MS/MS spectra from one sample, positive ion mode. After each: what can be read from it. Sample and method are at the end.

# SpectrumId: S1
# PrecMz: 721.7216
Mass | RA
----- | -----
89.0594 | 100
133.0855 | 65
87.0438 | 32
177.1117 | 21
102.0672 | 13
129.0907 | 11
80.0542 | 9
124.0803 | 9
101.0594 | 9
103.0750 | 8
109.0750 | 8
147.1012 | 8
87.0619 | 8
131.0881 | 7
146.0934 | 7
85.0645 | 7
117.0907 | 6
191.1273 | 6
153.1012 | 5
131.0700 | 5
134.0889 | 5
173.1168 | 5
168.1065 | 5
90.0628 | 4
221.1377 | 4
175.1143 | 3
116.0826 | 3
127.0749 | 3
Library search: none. No formula scored well. By mass alone: 147.1012 C7H15O3+, 129.0907 C7H13O2+, 117.0907 C6H13O2+, 103.0750 C5H11O2+, 101.0594 C5H9O2+, 89.0594 C4H9O2+, 87.0438 C4H7O2+, 85.0645 C5H9O+. Retention time: 4.6 min.

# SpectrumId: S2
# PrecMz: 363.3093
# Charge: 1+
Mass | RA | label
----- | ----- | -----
89.0594 | 100 | 
57.0697 | 39 | C4H9+
133.0855 | 34 | 
71.0853 | 31 | C5H11+
85.1008 | 25 | C6H13+
195.1221 | 12 | C8H19O5+
151.0960 | 11 | C6H15O4+
59.0489 | 7 | C3H7O+
107.0699 | 6 | C4H11O3+
99.1164 | 5 | C7H15+
177.1116 | 4 | 
69.0697 | 3 | 
87.0438 | 3 | 
97.1009 | 3 | 
73.0646 | 3 | 
195.0601 | 3 | 
95.0851 | 3 | 
81.0695 | 3 | 
90.0627 | 3 | 
109.1008 | 2 | 
Tentatively 2-[2-[2-[2-(5-methylundecoxy)ethoxy]ethoxy]ethoxy]ethanol, CCCCCCC(C)CCCCOCCOCCOCCOCCO or a related isomer (C20H42O5, [M+H]+). Class: Organooxygen compounds. Retention time: 4.5 min.
Ranked candidates for C20H42O5 [M+H]+: 3,6,9,12-Tetraoxatetracosan-1-ol, CCCCCCCCCCCCOCCOCCOCCOCCO (0.30) | 2-[2-[2-[2-(3-methylundecoxy)ethoxy]ethoxy]ethoxy]ethanol, CCCCCCCCC(C)CCOCCOCCOCCOCCO (0.07) | 2-[2-[2-[2-(5-methylundecoxy)ethoxy]ethoxy]ethoxy]ethanol, CCCCCCC(C)CCCCOCCOCCOCCOCCO (0.06) | 2-[2-[2-[2-(4-methylundecoxy)ethoxy]ethoxy]ethoxy]ethanol, CCCCCCCC(C)CCCOCCOCCOCCOCCO (0.03) | none of these (0.54)

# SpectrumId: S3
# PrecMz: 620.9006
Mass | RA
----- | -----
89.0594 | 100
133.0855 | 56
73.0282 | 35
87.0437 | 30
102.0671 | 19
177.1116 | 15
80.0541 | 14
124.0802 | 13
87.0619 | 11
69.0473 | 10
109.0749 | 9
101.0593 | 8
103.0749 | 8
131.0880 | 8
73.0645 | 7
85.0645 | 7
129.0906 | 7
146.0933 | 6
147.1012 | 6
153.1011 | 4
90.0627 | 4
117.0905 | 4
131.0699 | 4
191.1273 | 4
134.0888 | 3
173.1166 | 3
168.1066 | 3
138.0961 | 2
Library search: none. No formula scored well. By mass alone: 147.1012 C7H15O3+, 129.0906 C7H13O2+, 103.0749 C5H11O2+, 101.0593 C5H9O2+, 89.0594 C4H9O2+, 87.0437 C4H7O2+, 85.0645 C5H9O+, 73.0645 C4H9O+, 73.0282 C3H5O2+. Retention time: 4.4 min.

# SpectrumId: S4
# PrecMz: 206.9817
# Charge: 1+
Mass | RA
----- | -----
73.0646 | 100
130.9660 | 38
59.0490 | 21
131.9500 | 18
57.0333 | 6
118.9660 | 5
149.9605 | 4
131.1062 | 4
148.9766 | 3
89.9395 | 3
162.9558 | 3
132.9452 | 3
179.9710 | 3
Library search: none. No formula scored well. Neutral losses: C2H5NO2 to 131.9500. Retention time: 4.4 min.

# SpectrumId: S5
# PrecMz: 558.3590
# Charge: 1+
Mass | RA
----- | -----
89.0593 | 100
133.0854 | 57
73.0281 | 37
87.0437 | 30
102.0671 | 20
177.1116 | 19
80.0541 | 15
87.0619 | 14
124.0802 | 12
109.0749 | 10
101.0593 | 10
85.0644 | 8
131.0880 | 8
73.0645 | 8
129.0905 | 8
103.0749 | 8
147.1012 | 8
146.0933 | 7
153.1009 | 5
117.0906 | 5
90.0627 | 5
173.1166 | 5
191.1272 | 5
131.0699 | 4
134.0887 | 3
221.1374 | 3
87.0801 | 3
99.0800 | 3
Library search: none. Ranked ion formulas (unconfirmed): C27H53NNaO9+ (76% of fragment height). By mass alone: 147.1012 C7H15O3+, 129.0905 C7H13O2+, 103.0749 C5H11O2+, 101.0593 C5H9O2+, 89.0593 C4H9O2+, 87.0437 C4H7O2+, 85.0644 C5H9O+, 73.0645 C4H9O+, 73.0281 C3H5O2+. Retention time: 4.5 min.

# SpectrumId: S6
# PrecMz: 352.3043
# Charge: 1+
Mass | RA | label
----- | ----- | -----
89.0594 | 100 | 
101.0593 | 56 | C5H9O2+
133.0855 | 43 | 
87.0438 | 32 | C4H7O2+
195.1221 | 30 | C8H19O5+
71.0853 | 25 | C5H11+
85.1009 | 25 | C6H13+
228.2032 | 22 | 
57.0697 | 21 | C4H9+
59.0489 | 13 | C3H7O+
335.2780 | 11 | C18H39O5+ (loss of NH3)
151.0961 | 11 | C6H15O4+
107.0700 | 8 | C4H11O3+
177.1116 | 8 | 
227.2001 | 6 | 
102.0628 | 6 | 
264.8726 | 5 | 
106.0497 | 5 | 
73.0282 | 5 | C3H5O2+
115.0750 | 5 | C6H11O2+
81.0696 | 4 | C6H9+
83.0852 | 4 | C6H11+
90.0628 | 4 | 
99.1166 | 4 | 
69.0697 | 4 | 
73.0646 | 3 | 
141.1633 | 3 | 
117.0905 | 3 | 
Tentatively 2-[2-[2-(2-decoxyethoxy)ethoxy]ethoxy]ethanol, CCCCCCCCCCOCCOCCOCCOCCO or a related isomer (C18H38O5, [M+NH4]+). Retention time: 4.4 min.

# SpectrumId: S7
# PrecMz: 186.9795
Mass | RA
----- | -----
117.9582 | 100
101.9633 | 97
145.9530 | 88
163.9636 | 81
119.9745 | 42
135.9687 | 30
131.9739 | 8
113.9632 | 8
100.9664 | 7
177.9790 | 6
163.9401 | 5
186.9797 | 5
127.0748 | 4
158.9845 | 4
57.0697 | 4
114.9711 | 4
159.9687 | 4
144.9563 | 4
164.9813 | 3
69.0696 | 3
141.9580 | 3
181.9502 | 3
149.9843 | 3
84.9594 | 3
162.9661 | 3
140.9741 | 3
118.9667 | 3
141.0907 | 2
Reads as inorganic or metal-containing ion. Retention time: 4.6 min.

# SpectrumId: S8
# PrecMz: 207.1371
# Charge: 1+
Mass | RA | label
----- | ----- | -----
73.0645 | 100 | C4H9O+
130.9659 | 32 | 
59.0489 | 20 | C3H7O+
131.9499 | 14 | 
149.9604 | 6 | 
57.0333 | 6 | C3H5O+
118.9659 | 5 | 
148.9764 | 4 | 
131.1061 | 4 | 
207.1372 | 4 | precursor
132.9451 | 4 | 
162.9557 | 3 | 
179.9710 | 3 | 
74.0678 | 2 | 
89.9395 | 2 | 
Best ion formula, uncertain: C13H19O2+. Retention time: 4.5 min.

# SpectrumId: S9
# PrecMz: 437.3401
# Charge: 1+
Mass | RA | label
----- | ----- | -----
89.0594 | 100 | 
87.0437 | 74 | C4H7O2+
133.0856 | 55 | 
109.1008 | 46 | C8H13+
227.1999 | 45 | C14H27O2+
81.0695 | 42 | C6H9+
95.0851 | 38 | C7H11+
69.0697 | 37 | C5H9+
121.1007 | 33 | C9H13+
59.0489 | 28 | C3H7O+
119.0852 | 27 | C9H11+
127.1115 | 27 | C8H15O+
107.0853 | 26 | C8H11+
239.1481 | 25 | 
123.1165 | 25 | C9H15+
57.0697 | 24 | C4H9+
147.1165 | 21 | C11H15+
105.0697 | 21 | C8H9+
73.0282 | 20 | C3H5O2+
175.1476 | 19 | C13H19+
93.0696 | 19 | C7H9+
280.1436 | 19 | 
159.1168 | 19 | C12H15+
135.1166 | 18 | C10H15+
149.1322 | 18 | C11H17+
145.1007 | 15 | C11H13+
201.1629 | 15 | C15H21+
85.1009 | 15 | C6H13+
Best ion formula, uncertain: C30H45O2+. Retention time: 4.5 min.

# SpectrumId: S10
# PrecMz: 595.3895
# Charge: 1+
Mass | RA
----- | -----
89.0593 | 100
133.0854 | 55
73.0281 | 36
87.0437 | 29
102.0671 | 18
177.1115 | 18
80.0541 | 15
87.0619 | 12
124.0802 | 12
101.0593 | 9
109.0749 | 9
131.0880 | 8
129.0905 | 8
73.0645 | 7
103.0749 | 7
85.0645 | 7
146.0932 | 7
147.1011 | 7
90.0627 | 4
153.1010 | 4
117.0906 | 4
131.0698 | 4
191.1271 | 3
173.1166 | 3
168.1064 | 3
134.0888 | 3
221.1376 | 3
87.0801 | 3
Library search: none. No formula scored well. By mass alone: 147.1011 C7H15O3+, 129.0905 C7H13O2+, 103.0749 C5H11O2+, 101.0593 C5H9O2+, 89.0593 C4H9O2+, 87.0437 C4H7O2+, 85.0645 C5H9O+, 73.0645 C4H9O+, 73.0281 C3H5O2+. Retention time: 4.5 min.

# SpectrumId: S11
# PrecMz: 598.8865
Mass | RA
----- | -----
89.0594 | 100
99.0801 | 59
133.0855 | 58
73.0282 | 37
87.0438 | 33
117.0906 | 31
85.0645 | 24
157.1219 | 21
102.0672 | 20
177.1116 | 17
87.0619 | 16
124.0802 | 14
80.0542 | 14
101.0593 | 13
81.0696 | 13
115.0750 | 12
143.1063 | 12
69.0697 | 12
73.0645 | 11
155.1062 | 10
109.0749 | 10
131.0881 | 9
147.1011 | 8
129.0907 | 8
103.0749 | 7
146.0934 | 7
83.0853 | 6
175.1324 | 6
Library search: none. No formula scored well. By mass alone: 157.1219 C9H17O2+, 155.1062 C9H15O2+, 147.1011 C7H15O3+, 143.1063 C8H15O2+, 129.0907 C7H13O2+, 117.0906 C6H13O2+, 115.0750 C6H11O2+, 103.0749 C5H11O2+, 101.0593 C5H9O2+, 99.0801 C6H11O+, 89.0594 C4H9O2+, 87.0438 C4H7O2+, 85.0645 C5H9O+, 83.0853 C6H11+, 81.0696 C6H9+, 73.0645 C4H9O+, 73.0282 C3H5O2+, 69.0697 C5H9+. Retention time: 4.4 min.

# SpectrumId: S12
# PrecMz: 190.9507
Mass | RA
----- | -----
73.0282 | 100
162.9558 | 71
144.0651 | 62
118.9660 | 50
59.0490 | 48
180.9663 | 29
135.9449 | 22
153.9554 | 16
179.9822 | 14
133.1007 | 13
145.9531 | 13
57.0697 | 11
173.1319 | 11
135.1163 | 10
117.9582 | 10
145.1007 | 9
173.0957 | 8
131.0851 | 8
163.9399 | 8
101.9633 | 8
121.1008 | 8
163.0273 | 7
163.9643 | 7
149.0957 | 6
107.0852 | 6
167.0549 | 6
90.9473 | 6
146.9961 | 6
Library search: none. No formula scored well. Neutral losses: CO to 162.9558. Retention time: 4.4 min.

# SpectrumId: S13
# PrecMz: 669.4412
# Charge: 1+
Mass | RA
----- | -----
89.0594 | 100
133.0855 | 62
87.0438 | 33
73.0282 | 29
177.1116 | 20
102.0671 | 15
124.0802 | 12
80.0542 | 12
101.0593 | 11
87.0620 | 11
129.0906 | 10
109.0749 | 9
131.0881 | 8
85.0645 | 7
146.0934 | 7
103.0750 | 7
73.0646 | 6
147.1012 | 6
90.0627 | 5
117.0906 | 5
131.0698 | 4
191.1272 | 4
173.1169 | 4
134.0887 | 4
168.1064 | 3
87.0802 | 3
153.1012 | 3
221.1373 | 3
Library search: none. Ranked ion formulas (unconfirmed): C34H61N4O9+ (76% of fragment height). By mass alone: 147.1012 C7H15O3+, 129.0906 C7H13O2+, 103.0750 C5H11O2+, 101.0593 C5H9O2+, 89.0594 C4H9O2+, 87.0438 C4H7O2+, 85.0645 C5H9O+, 73.0646 C4H9O+, 73.0282 C3H5O2+. Retention time: 4.4 min.

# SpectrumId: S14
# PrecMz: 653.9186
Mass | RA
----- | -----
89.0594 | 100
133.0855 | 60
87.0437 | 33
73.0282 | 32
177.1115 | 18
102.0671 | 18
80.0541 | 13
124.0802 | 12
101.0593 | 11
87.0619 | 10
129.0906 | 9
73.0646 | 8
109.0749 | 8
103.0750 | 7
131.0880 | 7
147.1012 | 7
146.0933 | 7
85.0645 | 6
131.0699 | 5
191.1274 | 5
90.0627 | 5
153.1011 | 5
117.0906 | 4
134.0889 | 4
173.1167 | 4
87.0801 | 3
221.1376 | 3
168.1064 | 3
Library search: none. No formula scored well. By mass alone: 147.1012 C7H15O3+, 131.0699 C6H11O3+, 129.0906 C7H13O2+, 103.0750 C5H11O2+, 101.0593 C5H9O2+, 89.0594 C4H9O2+, 87.0437 C4H7O2+, 85.0645 C5H9O+, 73.0646 C4H9O+, 73.0282 C3H5O2+. Retention time: 4.4 min.

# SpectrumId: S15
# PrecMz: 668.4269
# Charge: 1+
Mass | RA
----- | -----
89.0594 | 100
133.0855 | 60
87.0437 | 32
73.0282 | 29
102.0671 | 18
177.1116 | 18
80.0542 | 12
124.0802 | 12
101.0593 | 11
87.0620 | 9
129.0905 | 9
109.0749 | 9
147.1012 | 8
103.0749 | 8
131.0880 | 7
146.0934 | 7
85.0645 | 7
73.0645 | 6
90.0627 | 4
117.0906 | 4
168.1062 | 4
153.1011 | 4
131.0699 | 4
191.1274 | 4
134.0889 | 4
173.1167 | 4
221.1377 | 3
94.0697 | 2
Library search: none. No formula scored well. By mass alone: 147.1012 C7H15O3+, 129.0905 C7H13O2+, 103.0749 C5H11O2+, 101.0593 C5H9O2+, 89.0594 C4H9O2+, 87.0437 C4H7O2+, 85.0645 C5H9O+, 73.0645 C4H9O+, 73.0282 C3H5O2+. Retention time: 4.4 min.

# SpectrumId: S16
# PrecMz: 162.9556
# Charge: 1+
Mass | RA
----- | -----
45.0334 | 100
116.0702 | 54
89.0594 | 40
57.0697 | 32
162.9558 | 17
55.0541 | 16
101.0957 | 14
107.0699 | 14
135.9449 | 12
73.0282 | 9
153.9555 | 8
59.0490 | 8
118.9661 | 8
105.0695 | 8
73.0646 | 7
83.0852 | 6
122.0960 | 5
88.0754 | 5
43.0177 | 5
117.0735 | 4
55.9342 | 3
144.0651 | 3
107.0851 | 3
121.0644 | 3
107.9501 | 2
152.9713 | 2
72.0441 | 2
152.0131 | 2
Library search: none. No formula scored well. Neutral losses: HCN to 135.9449. Retention time: 4.5 min.

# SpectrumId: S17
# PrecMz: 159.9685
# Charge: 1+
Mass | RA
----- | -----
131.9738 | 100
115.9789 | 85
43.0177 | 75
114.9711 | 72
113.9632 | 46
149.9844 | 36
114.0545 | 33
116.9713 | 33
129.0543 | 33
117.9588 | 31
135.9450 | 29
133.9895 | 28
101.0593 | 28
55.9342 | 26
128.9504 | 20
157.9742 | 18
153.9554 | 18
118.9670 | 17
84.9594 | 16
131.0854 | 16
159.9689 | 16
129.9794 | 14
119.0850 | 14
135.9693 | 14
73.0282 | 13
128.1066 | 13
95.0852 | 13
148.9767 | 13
Probably not a sample metabolite as such: iron adduct ion, FeC3H6NO3+. Retention time: 4.4 min.

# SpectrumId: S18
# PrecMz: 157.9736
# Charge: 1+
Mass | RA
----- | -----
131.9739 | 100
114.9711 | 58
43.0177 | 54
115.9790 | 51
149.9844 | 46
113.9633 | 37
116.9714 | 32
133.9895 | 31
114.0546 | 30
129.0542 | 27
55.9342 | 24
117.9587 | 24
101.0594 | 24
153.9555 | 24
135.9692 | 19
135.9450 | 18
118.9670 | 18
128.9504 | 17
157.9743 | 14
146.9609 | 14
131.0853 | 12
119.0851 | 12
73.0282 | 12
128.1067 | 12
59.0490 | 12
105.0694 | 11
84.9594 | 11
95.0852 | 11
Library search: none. No formula scored well. Retention time: 4.4 min.

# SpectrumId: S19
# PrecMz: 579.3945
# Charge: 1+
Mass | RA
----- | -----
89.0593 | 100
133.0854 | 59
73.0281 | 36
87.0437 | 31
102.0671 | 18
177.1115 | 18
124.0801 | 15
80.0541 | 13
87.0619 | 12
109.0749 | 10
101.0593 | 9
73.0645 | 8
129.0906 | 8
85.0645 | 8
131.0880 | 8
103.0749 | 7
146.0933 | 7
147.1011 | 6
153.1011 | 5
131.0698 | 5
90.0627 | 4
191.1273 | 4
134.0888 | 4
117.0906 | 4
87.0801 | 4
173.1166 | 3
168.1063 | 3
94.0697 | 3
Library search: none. No formula scored well. By mass alone: 147.1011 C7H15O3+, 129.0906 C7H13O2+, 103.0749 C5H11O2+, 101.0593 C5H9O2+, 89.0593 C4H9O2+, 87.0437 C4H7O2+, 85.0645 C5H9O+, 73.0645 C4H9O+, 73.0281 C3H5O2+. Retention time: 4.6 min.

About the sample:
Sample origin: Archangium primigenium
Mass spectrometer: Orbitrap Fusion
Method: Orbitrap Fusion
Project: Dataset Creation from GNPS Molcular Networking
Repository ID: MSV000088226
